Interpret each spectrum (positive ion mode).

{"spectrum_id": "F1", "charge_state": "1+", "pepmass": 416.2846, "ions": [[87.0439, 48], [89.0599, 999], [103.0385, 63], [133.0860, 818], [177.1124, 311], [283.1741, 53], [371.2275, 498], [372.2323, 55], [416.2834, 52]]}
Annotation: Ion C18H42NO9+, likely [M+NH4]+ of C18H38O9; structure open. Estimated probability 0.84. RT 64 s.
Possible structures for C18H38O9 [M+NH4]+ (probability): 3,6,9,12,15,18,21,24-octaoxahexacosan-1-ol, CCOCCOCCOCCOCCOCCOCCOCCOCCO: 0.41; not listed: 0.59
Peak formulas, by exact mass: 87.0439: C4H7O2+; 89.0599: C4H9O2+; 103.0385: C4H7O3+; 133.0860: C6H13O3+; 177.1124: C8H17O4+; 283.1741: C12H27O7+; 371.2275: C16H35O9+ (C2H7N lost); 416.2834: precursor

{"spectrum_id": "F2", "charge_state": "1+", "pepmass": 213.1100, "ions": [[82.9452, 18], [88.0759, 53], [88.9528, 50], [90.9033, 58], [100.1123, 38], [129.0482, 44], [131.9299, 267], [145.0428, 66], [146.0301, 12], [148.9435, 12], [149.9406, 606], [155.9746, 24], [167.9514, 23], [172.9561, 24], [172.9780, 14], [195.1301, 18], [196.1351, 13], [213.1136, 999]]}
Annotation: Unknown. RT 183 s.

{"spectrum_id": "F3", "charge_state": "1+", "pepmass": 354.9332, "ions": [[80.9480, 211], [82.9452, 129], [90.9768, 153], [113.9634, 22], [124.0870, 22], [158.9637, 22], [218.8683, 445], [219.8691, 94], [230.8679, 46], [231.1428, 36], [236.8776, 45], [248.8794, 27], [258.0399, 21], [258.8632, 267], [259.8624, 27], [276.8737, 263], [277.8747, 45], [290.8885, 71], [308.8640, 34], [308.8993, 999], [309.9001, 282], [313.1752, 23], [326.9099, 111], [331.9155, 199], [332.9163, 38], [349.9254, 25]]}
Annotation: Likely inorganic or metal-containing ion. Estimated probability 0.80. RT 172 s.

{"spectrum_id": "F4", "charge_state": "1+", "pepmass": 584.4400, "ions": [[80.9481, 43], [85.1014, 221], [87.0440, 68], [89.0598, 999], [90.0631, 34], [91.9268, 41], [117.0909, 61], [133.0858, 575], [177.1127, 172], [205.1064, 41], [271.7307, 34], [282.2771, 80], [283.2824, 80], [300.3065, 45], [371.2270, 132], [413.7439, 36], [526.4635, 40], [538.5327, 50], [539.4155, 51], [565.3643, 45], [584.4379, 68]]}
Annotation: Best ion formula, uncertain: C29H62NO10+. Estimated probability 0.58. RT 156 s.
Possible structures for C29H58O10 [M+NH4]+ (probability): CCCCCCCCCCCCC(=O)OCCOCCOCCOCCOCCOCCOCCOCCO (in silico): 0.16; not listed: 0.84
Peak formulas, by exact mass: 85.1014: C6H13+; 87.0440: C4H7O2+; 89.0598: C4H9O2+; 117.0909: C6H13O2+; 133.0858: C6H13O3+; 177.1127: C8H17O4+; 205.1064: C9H17O5+; 371.2270: C16H35O9+; 539.4155: C28H59O9+ (CH3NO lost); 584.4379: precursor

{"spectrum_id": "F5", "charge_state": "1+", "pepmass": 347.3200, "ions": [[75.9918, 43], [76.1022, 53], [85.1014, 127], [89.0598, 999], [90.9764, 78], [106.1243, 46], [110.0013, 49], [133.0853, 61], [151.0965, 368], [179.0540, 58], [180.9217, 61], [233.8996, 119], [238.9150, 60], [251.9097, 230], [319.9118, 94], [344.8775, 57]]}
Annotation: No annotation. RT 164 s.

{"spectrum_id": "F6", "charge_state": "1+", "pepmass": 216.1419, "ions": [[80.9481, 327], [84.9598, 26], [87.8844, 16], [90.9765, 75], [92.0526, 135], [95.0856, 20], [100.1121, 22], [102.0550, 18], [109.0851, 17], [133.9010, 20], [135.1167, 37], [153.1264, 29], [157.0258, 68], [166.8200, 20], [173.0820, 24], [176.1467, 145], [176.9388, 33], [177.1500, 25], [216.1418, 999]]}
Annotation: No annotation. RT 95 s.

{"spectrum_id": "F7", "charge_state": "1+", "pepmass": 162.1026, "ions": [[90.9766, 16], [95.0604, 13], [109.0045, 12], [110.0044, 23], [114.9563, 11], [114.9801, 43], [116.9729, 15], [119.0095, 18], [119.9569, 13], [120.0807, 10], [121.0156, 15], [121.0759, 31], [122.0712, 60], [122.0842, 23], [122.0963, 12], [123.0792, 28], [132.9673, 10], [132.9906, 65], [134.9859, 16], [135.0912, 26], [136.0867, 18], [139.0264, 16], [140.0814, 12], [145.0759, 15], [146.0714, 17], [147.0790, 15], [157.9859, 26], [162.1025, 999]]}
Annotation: Composition C9H12N3+; not identified further. RT 169 s.

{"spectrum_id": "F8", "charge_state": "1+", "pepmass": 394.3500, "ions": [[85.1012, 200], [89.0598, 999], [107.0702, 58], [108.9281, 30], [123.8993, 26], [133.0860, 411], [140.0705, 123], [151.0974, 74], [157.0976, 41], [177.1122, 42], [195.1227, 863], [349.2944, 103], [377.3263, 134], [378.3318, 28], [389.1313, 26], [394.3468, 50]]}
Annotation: Ion C21H48NO5+, likely [M+NH4]+ of C21H44O5; structure open. A better scan would help confirm this. Estimated probability 0.83. RT 158 s.
Possible structures for C21H44O5 [M+NH4]+ (probability): 2-[2-[2-(2-tridecoxyethoxy)ethoxy]ethoxy]ethanol, CCCCCCCCCCCCCOCCOCCOCCOCCO: 0.10; 2-[2-[2-(2-tridecan-7-yloxyethoxy)ethoxy]ethoxy]ethanol, CCCCCCC(CCCCCC)OCCOCCOCCOCCO: 0.05; CCCCCCCCCCCC(C)OCCOCCOCCOCCO (in silico): 0.04; not listed: 0.81
Peak formulas, by exact mass: 85.1012: C6H13+; 107.0702: C4H11O3+; 151.0974: C6H15O4+; 195.1227: C8H19O5+; 349.2944: C19H41O5+ (C2H7N lost); 377.3263: C21H45O5+ (NH3 lost)

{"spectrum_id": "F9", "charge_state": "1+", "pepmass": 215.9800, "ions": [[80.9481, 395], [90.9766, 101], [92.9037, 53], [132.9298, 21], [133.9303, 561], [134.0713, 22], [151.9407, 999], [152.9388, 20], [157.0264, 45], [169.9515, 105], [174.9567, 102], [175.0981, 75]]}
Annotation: Likely inorganic or metal-containing ion. Estimated probability 0.80. RT 176 s.

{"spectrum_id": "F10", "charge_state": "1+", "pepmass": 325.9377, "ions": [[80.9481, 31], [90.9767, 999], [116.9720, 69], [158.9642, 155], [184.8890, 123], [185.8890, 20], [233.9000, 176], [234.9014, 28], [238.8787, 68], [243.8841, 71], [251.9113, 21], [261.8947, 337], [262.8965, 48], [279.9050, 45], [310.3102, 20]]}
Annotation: Likely inorganic or metal-containing ion. Estimated probability 0.80. RT 166 s.

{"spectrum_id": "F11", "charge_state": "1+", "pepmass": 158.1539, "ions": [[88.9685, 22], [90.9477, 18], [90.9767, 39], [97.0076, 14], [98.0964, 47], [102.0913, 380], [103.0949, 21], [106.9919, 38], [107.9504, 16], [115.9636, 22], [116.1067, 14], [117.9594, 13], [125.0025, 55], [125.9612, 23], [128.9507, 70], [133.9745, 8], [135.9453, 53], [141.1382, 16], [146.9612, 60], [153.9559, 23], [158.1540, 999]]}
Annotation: Ion C9H20NO+, likely [M+H]+ of C9H19NO; structure open. Estimated probability 0.86. RT 107 s.
Possible structures for C9H19NO [M+H]+ (probability): 3-methyl-N-(2-methylpropyl)butanamide, CC(C)CNC(=O)CC(C)C: 0.06; N-(2-methylpropyl)pentanamide, CCCCC(=O)NCC(C)C: 0.06; N,N-dibutylformamide, CCCCN(C=O)CCCC: 0.05; not listed: 0.83
Peak formulas, by exact mass: 98.0964: C6H12N+ (C3H8O lost); 102.0913: C5H12NO+ (C4H8 lost); 158.1540: precursor

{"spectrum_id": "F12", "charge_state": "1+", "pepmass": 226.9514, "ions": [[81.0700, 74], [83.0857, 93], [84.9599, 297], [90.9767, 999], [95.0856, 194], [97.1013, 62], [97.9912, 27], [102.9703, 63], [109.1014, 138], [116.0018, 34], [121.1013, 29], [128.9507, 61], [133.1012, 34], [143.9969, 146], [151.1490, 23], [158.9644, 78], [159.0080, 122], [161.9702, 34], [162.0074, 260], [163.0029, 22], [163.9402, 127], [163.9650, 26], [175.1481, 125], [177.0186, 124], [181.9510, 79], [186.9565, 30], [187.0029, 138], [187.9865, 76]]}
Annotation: Likely salt cluster ion: C3HO4F3Na3+. Estimated probability 0.94. RT 105 s.

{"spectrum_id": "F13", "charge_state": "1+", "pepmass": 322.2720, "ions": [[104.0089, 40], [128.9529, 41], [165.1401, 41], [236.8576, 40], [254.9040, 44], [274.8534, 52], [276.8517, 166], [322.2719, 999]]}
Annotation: Best ion formula, uncertain: C18H37NNaO2+. RT 135 s.

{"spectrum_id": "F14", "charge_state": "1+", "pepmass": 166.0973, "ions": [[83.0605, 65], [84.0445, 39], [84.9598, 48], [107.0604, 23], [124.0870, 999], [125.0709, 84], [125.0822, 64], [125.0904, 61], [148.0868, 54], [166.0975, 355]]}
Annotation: Ion C8H12N3O+, likely [M+H]+ of C8H11N3O; structure open. Estimated probability 0.88. RT 138 s.
Possible structures for C8H11N3O [M+H]+ (probability): N-(2,5-dimethylpyrimidin-4-yl)acetamide, CC(=O)Nc1nc(C)ncc1C (in silico): 0.09; CC(=O)Nc1cnc(C)nc1C (in silico): 0.04; CC(=O)Nc1nc(C)cnc1C (in silico): 0.04; not listed: 0.83
Peak formulas, by exact mass: 83.0605: C4H7N2+ (C4H5NO lost); 124.0870: C6H10N3+ (C2H2O lost); 125.0709: C6H9N2O+ (C2H3N lost); 148.0868: C8H10N3+ (H2O lost); 166.0975: precursor

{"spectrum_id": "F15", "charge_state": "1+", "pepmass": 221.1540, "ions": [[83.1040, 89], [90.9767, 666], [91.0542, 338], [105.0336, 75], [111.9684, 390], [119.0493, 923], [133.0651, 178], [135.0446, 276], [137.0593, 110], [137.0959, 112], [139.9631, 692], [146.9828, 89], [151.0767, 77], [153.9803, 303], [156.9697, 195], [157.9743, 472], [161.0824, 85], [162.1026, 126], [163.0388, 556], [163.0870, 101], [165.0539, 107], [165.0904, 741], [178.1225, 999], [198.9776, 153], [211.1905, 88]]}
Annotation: Ion C14H21O2+, likely [M+H]+ of C14H20O2; structure open. Some main peaks are unassigned, so the spectrum may be mixed. RT 133 s.

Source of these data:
Acquired on: Q Exactive
Run type: blank
Project: ONR MouseStudy
MassIVE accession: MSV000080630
